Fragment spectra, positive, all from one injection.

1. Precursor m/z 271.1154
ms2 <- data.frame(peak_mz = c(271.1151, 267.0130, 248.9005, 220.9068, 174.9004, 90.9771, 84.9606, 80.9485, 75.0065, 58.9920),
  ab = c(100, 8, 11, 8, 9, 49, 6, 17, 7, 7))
Tentative composition C11H20NaO6+. Another ion of the same compound would help confirm this. Retention time: 2.8 min.

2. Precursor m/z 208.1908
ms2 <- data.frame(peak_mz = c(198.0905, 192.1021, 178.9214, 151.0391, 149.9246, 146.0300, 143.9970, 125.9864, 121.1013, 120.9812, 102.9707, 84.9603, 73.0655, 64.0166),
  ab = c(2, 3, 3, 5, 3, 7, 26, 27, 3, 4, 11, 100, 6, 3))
Tentative composition C10H26NO3+. Another ion of the same compound would help confirm this. Some main peaks are unassigned, so the spectrum may be mixed. Retention time: 2.8 min.

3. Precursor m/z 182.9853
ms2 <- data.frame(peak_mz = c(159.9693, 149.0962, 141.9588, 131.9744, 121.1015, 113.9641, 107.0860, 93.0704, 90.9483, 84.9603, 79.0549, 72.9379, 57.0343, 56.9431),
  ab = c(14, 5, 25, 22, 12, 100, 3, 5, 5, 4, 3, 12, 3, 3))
Likely inorganic or metal-containing ion. Retention time: 2.8 min.

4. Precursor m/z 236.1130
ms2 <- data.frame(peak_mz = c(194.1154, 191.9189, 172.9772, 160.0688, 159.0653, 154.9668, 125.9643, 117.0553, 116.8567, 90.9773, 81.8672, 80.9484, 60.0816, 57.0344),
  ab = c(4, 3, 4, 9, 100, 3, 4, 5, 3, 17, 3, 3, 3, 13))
[M+NH4]+ of C9H14O6, probably triacetin, CC(=O)OCC(COC(C)=O)OC(C)=O. Retention time: 2.9 min.
Peak formulas, by exact mass: 57.0344: C3H5O+ | 117.0553: C5H9O3+ | 159.0653: C7H11O4+ loss of C2H7NO2
Candidates for C9H14O6 [M+NH4]+, with the chance of each: triacetin, CC(=O)OCC(COC(C)=O)OC(C)=O: 0.88 | none of these: 0.12

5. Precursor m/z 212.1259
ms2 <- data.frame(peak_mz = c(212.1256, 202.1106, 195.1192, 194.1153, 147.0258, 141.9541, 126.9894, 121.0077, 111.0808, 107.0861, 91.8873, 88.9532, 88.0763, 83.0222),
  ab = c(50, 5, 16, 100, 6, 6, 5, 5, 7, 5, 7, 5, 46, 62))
Neutral losses: H2O to 194.1153. Small ions: 88.0763 C4H10NO+. Retention time: 2.9 min.

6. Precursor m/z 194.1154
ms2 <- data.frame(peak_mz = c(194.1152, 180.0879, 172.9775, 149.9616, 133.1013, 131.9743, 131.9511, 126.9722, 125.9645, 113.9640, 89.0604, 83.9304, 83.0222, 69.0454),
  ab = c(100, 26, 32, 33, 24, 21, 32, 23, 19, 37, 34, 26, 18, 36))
Likely inorganic or metal-containing ion. This scan alone may not settle the call. Retention time: 3.0 min.

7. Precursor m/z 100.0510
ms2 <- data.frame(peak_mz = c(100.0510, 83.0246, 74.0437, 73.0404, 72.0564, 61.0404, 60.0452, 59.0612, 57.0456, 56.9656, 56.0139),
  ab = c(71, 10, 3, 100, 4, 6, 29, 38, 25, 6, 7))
Tentative composition C3H6N3O+. The call may need more than this one scan. Retention time: 3.0 min.
Peak formulas, by exact mass: 56.0139: C2H2NO+ loss of CH4N2 | 57.0456: C2H5N2+ loss of HNCO | 60.0452: C2H6NO+ loss of CN2 | 73.0404: C2H5N2O+ loss of HCN | 83.0246: C3H3N2O+ loss of NH3 | 100.0510: C3H6N3O+ (precursor)
Candidates for C3H5N3O [M+H]+, with the chance of each: cyanomethylurea, N#CCNC(N)=O: 0.11 | 5-amino-1H-imidazol-4-ol, Nc1[nH]cnc1O: 0.04 | N=C1OC(=N)C1N (in silico): 0.04 | 4-amino-1,3-dihydroimidazol-2-one, Nc1c[nH]c(=O)[nH]1: 0.03 | 2,5-dihydro-1H-1,3,5-triazin-6-one, O=C1NC=NCN1: 0.03 | none of these: 0.75

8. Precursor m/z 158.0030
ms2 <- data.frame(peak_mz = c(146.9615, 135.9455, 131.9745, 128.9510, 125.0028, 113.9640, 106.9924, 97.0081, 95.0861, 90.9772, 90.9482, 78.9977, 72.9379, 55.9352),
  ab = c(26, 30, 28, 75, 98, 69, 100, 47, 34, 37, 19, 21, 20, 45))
Reads as iron adduct ion (FeC5H10O2+). This scan alone may not settle the call. Retention time: 3.0 min.

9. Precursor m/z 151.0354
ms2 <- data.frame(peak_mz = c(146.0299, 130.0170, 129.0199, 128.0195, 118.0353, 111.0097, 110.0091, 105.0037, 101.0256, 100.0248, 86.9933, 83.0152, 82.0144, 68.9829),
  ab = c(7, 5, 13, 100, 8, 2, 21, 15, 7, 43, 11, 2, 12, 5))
Reads as magnesium adduct ion (MgC5H7N2O2+). Retention time: 3.0 min.

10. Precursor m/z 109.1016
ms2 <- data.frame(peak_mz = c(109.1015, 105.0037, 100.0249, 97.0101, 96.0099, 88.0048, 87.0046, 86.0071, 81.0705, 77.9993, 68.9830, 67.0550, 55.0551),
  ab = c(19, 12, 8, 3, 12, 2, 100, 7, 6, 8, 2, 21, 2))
The ion is C8H13+. This scan alone may not settle the call. Some main peaks are unassigned, so the spectrum may be mixed. Retention time: 3.0 min.

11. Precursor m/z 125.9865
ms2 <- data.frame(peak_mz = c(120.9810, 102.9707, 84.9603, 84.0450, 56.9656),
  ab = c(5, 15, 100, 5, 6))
Reads as calcium adduct ion (CaC3H4NO2+). Retention time: 3.0 min.

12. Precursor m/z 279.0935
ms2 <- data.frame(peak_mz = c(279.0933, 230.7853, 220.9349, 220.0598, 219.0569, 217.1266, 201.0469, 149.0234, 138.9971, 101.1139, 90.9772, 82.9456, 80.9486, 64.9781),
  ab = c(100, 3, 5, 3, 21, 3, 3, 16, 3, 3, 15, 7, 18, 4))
The ion is C18H16OP+. This scan alone may not settle the call. Retention time: 3.1 min.

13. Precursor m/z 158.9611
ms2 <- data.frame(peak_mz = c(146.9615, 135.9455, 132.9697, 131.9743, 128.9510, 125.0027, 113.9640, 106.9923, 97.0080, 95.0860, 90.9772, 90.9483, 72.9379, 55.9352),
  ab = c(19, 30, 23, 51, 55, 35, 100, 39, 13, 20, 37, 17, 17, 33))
Likely inorganic or metal-containing ion. Retention time: 3.1 min.

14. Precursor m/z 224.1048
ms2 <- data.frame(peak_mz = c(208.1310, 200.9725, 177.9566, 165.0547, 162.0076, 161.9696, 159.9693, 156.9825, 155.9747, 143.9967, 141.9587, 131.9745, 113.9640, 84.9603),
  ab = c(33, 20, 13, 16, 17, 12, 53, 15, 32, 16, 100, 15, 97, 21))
No confident match or formula. Retention time: 3.1 min.

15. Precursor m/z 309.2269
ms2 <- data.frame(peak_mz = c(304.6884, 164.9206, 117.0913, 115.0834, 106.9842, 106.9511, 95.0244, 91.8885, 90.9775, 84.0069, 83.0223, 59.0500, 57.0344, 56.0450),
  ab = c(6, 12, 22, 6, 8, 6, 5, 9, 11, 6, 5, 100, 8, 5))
Tentatively PPG (5), CC(O)COC(C)COC(C)COC(C)COC(C)CO (C15H32O6, [M+H]+). Class: Organooxygen compounds. Retention time: 3.1 min.
Peak formulas, by exact mass: 57.0344: C3H5O+ | 59.0500: C3H7O+ | 117.0913: C6H13O2+
Candidates for C15H32O6 [M+H]+, with the chance of each: PPG (5), CC(O)COC(C)COC(C)COC(C)COC(C)CO: 0.63 | CC(O)COCC(C)OC(C)COCC(C)OC(C)CO: 0.05 | none of these: 0.32

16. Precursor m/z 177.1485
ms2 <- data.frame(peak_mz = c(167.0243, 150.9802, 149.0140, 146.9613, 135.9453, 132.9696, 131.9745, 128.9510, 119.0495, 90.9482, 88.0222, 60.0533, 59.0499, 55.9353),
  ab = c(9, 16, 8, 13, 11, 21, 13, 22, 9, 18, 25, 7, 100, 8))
C9H21O3+; most likely C9H20O3 as [M+H]+. No structure assigned. Some main peaks are unassigned, so the spectrum may be mixed. Retention time: 3.1 min.

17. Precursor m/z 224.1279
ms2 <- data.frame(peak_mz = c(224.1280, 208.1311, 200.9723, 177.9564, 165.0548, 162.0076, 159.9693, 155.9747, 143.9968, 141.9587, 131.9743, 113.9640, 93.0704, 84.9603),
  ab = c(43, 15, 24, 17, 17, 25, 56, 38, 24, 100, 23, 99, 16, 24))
Tentative composition C12H18NO3+. The call may need more than this one scan. Some main peaks are unassigned, so the spectrum may be mixed. Retention time: 3.1 min.

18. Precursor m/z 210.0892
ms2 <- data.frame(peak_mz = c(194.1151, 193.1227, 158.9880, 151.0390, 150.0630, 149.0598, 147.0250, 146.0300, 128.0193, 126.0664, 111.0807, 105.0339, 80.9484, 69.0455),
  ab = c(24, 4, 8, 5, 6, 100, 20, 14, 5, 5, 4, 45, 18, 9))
Tentative composition C9H17KNO2+. Another ion of the same compound would help confirm this. Retention time: 3.1 min.

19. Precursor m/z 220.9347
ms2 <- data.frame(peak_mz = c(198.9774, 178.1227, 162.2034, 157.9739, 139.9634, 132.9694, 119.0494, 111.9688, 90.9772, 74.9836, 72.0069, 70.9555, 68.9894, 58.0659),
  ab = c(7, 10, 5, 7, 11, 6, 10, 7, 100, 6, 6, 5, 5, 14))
Likely inorganic or metal-containing ion. Retention time: 3.2 min.

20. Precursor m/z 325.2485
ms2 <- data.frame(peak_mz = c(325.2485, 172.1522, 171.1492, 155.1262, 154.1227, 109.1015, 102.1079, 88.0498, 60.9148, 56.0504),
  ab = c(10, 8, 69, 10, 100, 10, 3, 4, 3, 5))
C18H33N2O3+; most likely C18H32N2O3 as [M+H]+. No structure assigned. Retention time: 3.2 min.
Peak formulas, by exact mass: 56.0504: C3H6N+ | 109.1015: C8H13+ | 154.1227: C9H16NO+ | 171.1492: C9H19N2O+ | 325.2485: C18H33N2O3+ (precursor)

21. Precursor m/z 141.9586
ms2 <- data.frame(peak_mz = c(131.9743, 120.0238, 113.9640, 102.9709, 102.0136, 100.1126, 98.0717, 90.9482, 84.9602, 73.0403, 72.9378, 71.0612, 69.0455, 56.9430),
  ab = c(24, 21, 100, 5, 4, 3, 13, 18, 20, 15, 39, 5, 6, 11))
Reads as iron adduct ion (FeC3H4NO2+). Retention time: 3.2 min.

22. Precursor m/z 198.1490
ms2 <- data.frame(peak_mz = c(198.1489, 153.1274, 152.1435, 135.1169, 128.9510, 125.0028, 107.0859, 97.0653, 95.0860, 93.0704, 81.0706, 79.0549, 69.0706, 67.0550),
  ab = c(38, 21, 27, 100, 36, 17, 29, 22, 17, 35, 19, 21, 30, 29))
Tentative composition C11H20NO2+. Retention time: 3.2 min.
Peak formulas, by exact mass: 67.0550: C5H7+ | 69.0706: C5H9+ | 79.0549: C6H7+ | 81.0706: C6H9+ | 93.0704: C7H9+ | 95.0860: C7H11+ | 97.0653: C6H9O+ | 107.0859: C8H11+ loss of C3H9NO2 | 135.1169: C10H15+ loss of CH5NO2 | 152.1435: C10H18N+ loss of CH2O2 | 153.1274: C10H17O+ loss of CH3NO | 198.1489: C11H20NO2+ (precursor)

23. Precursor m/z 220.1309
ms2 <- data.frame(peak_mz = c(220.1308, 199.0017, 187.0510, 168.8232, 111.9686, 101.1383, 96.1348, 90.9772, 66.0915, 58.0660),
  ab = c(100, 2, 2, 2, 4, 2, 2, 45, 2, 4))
Tentative composition C11H19NNaO2+. Another ion of the same compound would help confirm this. Retention time: 3.2 min.

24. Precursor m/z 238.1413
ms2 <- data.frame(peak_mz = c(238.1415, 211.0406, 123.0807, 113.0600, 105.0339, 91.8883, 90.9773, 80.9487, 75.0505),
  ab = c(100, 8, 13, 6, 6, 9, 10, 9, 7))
The ion is C11H21NNaO3+. Another ion of the same compound would help confirm this. Retention time: 3.2 min.

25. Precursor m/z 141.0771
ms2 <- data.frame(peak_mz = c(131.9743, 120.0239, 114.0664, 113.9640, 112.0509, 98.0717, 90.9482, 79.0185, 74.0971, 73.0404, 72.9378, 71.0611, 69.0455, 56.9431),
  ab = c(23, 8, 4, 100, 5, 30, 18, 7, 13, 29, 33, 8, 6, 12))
Tentative composition C5H9N4O+. Some main peaks are unassigned, so the spectrum may be mixed. Retention time: 3.3 min.

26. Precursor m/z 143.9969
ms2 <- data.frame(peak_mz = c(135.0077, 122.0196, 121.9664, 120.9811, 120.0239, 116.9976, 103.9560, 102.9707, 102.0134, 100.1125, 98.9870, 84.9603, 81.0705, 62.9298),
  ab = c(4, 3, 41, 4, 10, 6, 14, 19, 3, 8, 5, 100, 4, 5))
Likely inorganic or metal-containing ion. This scan alone may not settle the call. Retention time: 3.3 min.

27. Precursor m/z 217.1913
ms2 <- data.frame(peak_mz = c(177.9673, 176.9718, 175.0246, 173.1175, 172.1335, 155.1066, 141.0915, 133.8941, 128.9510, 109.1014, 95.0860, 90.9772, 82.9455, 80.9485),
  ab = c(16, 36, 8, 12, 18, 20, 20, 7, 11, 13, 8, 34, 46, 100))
Tentative composition C11H25N2O2+. Another ion of the same compound would help confirm this. Some main peaks are unassigned, so the spectrum may be mixed. Retention time: 3.3 min.

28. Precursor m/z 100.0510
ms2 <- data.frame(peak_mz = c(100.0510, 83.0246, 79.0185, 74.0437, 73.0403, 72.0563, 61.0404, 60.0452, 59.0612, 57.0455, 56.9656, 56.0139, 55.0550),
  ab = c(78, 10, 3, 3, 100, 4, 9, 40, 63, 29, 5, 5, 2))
Tentative composition C3H6N3O+. The call may need more than this one scan. Retention time: 3.4 min.
Peak formulas, by exact mass: 56.0139: C2H2NO+ loss of CH4N2 | 57.0455: C2H5N2+ loss of HNCO | 60.0452: C2H6NO+ loss of CN2 | 73.0403: C2H5N2O+ loss of HCN | 83.0246: C3H3N2O+ loss of NH3 | 100.0510: C3H6N3O+ (precursor)
Candidates for C3H5N3O [M+H]+, with the chance of each: cyanomethylurea, N#CCNC(N)=O: 0.11 | 5-amino-1H-imidazol-4-ol, Nc1[nH]cnc1O: 0.04 | N=C1OC(=N)C1N (in silico): 0.04 | 4-amino-1,3-dihydroimidazol-2-one, Nc1c[nH]c(=O)[nH]1: 0.03 | 2,5-dihydro-1H-1,3,5-triazin-6-one, O=C1NC=NCN1: 0.03 | none of these: 0.75

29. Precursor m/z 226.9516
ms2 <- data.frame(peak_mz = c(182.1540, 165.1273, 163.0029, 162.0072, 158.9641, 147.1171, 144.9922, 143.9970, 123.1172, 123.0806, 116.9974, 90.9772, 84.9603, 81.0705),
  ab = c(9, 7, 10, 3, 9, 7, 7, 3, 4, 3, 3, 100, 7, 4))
Likely inorganic or metal-containing ion. Retention time: 3.4 min.

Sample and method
MS platform: Q Exactive
Study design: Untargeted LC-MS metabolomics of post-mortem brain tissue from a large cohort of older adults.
Sample metadata: run type: blank
Title: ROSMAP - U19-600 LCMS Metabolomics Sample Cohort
Tags: brain
Accession: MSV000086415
